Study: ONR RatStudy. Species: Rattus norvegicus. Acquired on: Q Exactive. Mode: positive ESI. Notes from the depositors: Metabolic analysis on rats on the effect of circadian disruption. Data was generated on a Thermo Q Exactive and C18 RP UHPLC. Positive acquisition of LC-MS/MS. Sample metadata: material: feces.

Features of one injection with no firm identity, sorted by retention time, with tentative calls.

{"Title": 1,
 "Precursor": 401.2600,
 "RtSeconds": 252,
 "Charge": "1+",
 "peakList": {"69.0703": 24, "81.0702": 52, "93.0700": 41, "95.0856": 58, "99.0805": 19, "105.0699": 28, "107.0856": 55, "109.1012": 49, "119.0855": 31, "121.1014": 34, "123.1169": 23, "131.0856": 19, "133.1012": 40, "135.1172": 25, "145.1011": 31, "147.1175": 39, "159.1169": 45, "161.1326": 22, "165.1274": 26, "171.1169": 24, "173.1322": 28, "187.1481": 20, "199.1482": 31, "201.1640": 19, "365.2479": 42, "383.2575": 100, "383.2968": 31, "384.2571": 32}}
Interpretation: Low-mass fragments fit 173.1322 C13H17+, 171.1169 C13H15+, 161.1326 C12H17+, 159.1169 C12H15+, 147.1175 C11H15+, 145.1011 C11H13+, 135.1172 C10H15+, 133.1012 C10H13+, 131.0856 C10H11+, 123.1169 C9H15+, 119.0855 C9H11+, 109.1012 C8H13+, 107.0856 C8H11+, 105.0699 C8H9+, 95.0856 C7H11+, 93.0700 C7H9+, 81.0702 C6H9+, 69.0703 C5H9+.

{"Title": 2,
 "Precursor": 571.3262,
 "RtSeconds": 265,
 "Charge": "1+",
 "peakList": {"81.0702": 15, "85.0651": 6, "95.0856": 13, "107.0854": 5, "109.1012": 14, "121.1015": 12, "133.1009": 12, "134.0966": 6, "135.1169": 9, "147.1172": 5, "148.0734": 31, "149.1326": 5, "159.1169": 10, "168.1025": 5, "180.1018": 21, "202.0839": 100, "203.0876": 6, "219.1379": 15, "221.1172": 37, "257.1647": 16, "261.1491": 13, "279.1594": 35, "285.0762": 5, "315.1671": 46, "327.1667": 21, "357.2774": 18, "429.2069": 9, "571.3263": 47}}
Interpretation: Low-mass fragments fit 159.1169 C12H15+, 149.1326 C11H17+, 147.1172 C11H15+, 135.1169 C10H15+, 134.0966 C9H12N+, 133.1009 C10H13+, 109.1012 C8H13+, 107.0854 C8H11+, 95.0856 C7H11+, 81.0702 C6H9+.

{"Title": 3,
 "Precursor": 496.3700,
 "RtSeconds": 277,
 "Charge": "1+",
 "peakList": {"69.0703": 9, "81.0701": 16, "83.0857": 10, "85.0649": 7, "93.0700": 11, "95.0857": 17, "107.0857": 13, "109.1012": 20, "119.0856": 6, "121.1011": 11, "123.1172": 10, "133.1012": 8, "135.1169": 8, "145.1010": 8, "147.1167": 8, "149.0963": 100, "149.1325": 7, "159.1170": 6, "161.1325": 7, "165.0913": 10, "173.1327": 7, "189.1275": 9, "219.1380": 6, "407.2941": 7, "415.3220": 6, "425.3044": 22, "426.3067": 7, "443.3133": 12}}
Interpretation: Low-mass fragments fit 173.1327 C13H17+, 161.1325 C12H17+, 159.1170 C12H15+, 149.1325 C11H17+, 147.1167 C11H15+, 145.1010 C11H13+, 135.1169 C10H15+, 133.1012 C10H13+, 123.1172 C9H15+, 119.0856 C9H11+, 109.1012 C8H13+, 107.0857 C8H11+, 95.0857 C7H11+, 93.0700 C7H9+, 83.0857 C6H11+, 81.0701 C6H9+, 69.0703 C5H9+.

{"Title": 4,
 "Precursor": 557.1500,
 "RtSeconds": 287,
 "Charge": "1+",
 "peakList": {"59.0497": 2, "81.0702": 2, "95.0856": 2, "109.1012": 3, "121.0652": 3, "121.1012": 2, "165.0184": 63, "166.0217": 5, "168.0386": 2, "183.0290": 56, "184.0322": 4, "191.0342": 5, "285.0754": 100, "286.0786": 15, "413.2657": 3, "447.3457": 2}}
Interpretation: Tentative formulas, best first: C24H29O15+, score 0.78. Assuming C24H29O15+: main product ions: 285.0754 C16H13O5+, 191.0342 C10H7O4+, 183.0290 C8H7O5+, 165.0184 C8H5O4+.

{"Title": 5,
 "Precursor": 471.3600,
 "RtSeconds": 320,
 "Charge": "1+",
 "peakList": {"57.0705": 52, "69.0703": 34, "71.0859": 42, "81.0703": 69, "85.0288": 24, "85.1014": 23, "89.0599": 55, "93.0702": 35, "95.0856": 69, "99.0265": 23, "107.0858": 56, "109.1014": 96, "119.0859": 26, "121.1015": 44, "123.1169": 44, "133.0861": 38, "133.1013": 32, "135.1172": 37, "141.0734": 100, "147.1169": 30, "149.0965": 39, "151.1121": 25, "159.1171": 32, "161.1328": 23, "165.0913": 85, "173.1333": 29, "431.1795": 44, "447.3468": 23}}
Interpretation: Low-mass fragments fit 173.1333 C13H17+, 161.1328 C12H17+, 159.1171 C12H15+, 147.1169 C11H15+, 135.1172 C10H15+, 133.1013 C10H13+, 123.1169 C9H15+, 119.0859 C9H11+, 109.1014 C8H13+, 107.0858 C8H11+, 95.0856 C7H11+, 93.0702 C7H9+, 89.0599 C4H9O2+, 85.1014 C6H13+, 85.0288 C4H5O2+, 81.0703 C6H9+, 71.0859 C5H11+, 69.0703 C5H9+, 57.0705 C4H9+.

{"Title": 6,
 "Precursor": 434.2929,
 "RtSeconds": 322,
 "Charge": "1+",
 "peakList": {"57.0705": [22, "C4H9+"], "69.0703": [19, "C5H9+"], "71.0860": [15, "C5H11+"], "81.0702": [27, "C6H9+"], "83.0859": [14, "C6H11+"], "93.0700": [17, "C7H9+"], "95.0857": [40, "C7H11+"], "107.0855": [23, "C8H11+"], "109.1013": [32, "C8H13+"], "119.0857": [19, "C9H11+"], "120.0115": [27, "C3H6NO2S+"], "121.1015": 19, "122.0273": [17, "C3H8NO2S+"], "123.1170": [12, "C9H15+"], "133.1014": [16, "C10H13+"], "135.1169": [17, "C10H15+"], "145.1016": [11, "C11H13+"], "147.1169": [13, "C11H15+"], "149.1333": [15, "C11H17+"], "159.1169": [12, "C12H15+"], "165.0913": [100, "C10H13O2+"], "166.0944": 16, "173.1329": [12, "C13H17+"], "179.0376": [45, "C6H11O4S+"], "196.0641": [39, "C6H14NO4S+"], "326.2689": [14, "C19H36NO3+"], "358.2414": [22, "C19H36NO3S+ (loss of C3H8O2)"], "415.3188": 13}}
Interpretation: Tentatively CCCCCCCCCCCCCCCC(=O)NC(CSCC(O)CO)C(=O)O or a related isomer (C22H43NO5S, [M+H]+). Confidence 0.51.
Possible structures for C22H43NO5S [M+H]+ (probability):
  CCCCCCCCCCCCCCCC(=O)NC(CSCC(O)CO)C(=O)O 0.51
  CCCCCCCCCCCCCCCC(=O)NC(CSC(CO)CO)C(=O)O 0.07
  other 0.42

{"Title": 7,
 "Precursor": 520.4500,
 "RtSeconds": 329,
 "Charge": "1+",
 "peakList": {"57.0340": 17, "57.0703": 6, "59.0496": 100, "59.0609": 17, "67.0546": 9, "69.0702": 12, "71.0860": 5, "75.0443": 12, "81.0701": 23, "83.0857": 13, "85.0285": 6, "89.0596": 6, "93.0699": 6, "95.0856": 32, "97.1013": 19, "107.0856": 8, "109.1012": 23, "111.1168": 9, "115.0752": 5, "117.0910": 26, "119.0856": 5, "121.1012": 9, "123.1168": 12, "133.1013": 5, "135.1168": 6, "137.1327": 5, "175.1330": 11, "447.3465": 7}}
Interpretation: Low-mass fragments fit 137.1327 C10H17+, 135.1168 C10H15+, 133.1013 C10H13+, 123.1168 C9H15+, 111.1168 C8H15+, 109.1012 C8H13+, 107.0856 C8H11+, 97.1013 C7H13+, 95.0856 C7H11+, 93.0699 C7H9+, 89.0596 C4H9O2+, 85.0285 C4H5O2+, 83.0857 C6H11+, 81.0701 C6H9+, 75.0443 C3H7O2+, 71.0860 C5H11+, 69.0702 C5H9+, 67.0546 C5H7+, 59.0609 C2H7N2+, 59.0496 C3H7O+, 57.0703 C4H9+, 57.0340 C3H5O+.

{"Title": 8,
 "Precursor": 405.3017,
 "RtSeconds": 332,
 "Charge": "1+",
 "peakList": {"69.0702": [6, "C5H9+"], "81.0701": [11, "C6H9+"], "83.0857": 4, "93.0700": [9, "C7H9+"], "95.0856": [11, "C7H11+"], "105.0699": [4, "C8H9+"], "107.0856": [8, "C8H11+"], "109.1013": [10, "C8H13+"], "119.0854": [6, "C9H11+"], "121.1012": 8, "123.1167": [8, "C9H15+"], "133.1011": [5, "C10H13+"], "135.1166": [7, "C10H15+"], "145.1014": [5, "C11H13+"], "147.1168": [5, "C11H15+"], "149.1327": [6, "C11H17+"], "151.0755": [100, "C9H11O2+"], "152.0785": 9, "159.1171": [5, "C12H15+"], "161.1326": [4, "C12H17+"], "173.1330": [4, "C13H17+"], "175.1118": [4, "C12H15O+"], "175.1483": 3, "177.0911": 4, "191.1066": [24, "C12H15O2+"], "205.1225": [5, "C13H17O2+"], "387.2882": [5, "C25H39O3+ (loss of H2O)"], "405.2961": [7, "C25H41O4+ (precursor)"]}}
Interpretation: Ion formula probably C25H41O4+. A better scan would help confirm this. Confidence 0.90.

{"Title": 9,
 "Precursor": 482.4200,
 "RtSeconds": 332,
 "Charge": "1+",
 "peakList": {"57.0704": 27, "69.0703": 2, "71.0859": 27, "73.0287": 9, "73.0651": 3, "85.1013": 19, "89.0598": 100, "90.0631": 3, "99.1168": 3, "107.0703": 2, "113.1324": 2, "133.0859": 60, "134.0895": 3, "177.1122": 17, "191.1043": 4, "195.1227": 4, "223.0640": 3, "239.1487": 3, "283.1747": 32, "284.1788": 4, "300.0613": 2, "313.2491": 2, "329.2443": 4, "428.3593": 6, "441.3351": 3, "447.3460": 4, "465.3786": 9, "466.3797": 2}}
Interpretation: Low-mass fragments fit 89.0598 C4H9O2+, 85.1013 C6H13+, 73.0287 C3H5O2+, 71.0859 C5H11+, 57.0704 C4H9+.

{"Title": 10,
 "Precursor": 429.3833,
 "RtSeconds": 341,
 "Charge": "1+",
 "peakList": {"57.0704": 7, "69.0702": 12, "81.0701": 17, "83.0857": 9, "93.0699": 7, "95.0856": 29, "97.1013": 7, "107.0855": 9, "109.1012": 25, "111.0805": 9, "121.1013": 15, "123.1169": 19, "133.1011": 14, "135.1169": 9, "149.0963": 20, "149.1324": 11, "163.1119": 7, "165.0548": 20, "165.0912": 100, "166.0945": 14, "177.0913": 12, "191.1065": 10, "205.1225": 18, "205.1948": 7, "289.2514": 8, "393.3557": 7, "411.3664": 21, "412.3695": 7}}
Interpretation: Low-mass fragments fit 149.1324 C11H17+, 135.1169 C10H15+, 133.1011 C10H13+, 123.1169 C9H15+, 109.1012 C8H13+, 107.0855 C8H11+, 97.1013 C7H13+, 95.0856 C7H11+, 93.0699 C7H9+, 83.0857 C6H11+, 81.0701 C6H9+, 69.0702 C5H9+, 57.0704 C4H9+.

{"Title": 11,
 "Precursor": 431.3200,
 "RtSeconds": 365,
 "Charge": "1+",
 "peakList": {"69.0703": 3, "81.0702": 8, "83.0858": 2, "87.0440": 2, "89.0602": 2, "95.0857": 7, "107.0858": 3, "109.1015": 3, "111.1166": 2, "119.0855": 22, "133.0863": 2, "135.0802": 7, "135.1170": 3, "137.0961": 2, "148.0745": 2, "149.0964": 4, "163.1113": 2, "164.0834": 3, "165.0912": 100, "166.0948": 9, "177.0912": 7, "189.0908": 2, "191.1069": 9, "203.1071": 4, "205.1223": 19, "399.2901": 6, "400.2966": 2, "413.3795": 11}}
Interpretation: Low-mass fragments fit 119.0855 C9H11+, 95.0857 C7H11+, 81.0702 C6H9+.

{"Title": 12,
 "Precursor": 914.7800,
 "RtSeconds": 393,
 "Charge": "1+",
 "peakList": {"55.0549": [12, "C4H7+"], "57.0705": [12, "C4H9+"], "67.0546": [60, "C5H7+"], "69.0703": [23, "C5H9+"], "71.0859": [30, "C5H11+"], "79.0545": [9, "C6H7+"], "81.0702": [100, "C6H9+"], "83.0856": [31, "C6H11+"], "85.1013": [9, "C6H13+"], "91.0542": [8, "C7H7+"], "93.0699": [24, "C7H9+"], "95.0855": [96, "C7H11+"], "97.1011": [29, "C7H13+"], "99.0811": [10, "C6H11O+"], "107.0855": [28, "C8H11+"], "109.1014": [44, "C8H13+"], "119.0851": [10, "C9H11+"], "121.1012": 12, "123.1169": [29, "C9H15+"], "133.1015": [12, "C10H13+"], "135.1169": [11, "C10H15+"], "137.1323": [12, "C10H17+"], "155.1434": [11, "C10H19O+"], "599.5062": [34, "C39H67O4+"], "600.5055": 8, "617.5109": [57, "C39H69O5+"], "618.5162": 13, "817.5827": 8}}
Interpretation: C57H104NO7+; most likely C57H100O7 as [M+NH4]+. No structure assigned. Confidence 0.90.

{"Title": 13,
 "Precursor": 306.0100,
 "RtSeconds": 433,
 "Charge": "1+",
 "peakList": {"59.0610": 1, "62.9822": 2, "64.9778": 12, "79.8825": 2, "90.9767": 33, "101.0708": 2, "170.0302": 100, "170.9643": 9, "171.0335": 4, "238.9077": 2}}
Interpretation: Tentative formulas, best first: C10H12ClF2KNO3+, score 0.10.

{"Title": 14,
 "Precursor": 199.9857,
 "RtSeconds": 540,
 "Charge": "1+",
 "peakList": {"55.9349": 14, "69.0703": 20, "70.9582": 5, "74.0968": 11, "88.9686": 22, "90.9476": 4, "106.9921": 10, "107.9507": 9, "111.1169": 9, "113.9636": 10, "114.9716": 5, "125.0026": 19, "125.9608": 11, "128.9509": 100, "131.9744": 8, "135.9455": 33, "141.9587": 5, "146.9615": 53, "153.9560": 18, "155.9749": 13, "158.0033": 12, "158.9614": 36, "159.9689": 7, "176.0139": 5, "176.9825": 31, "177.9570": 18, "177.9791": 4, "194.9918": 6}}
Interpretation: Likely inorganic or metal-containing ion. Confidence 0.80.
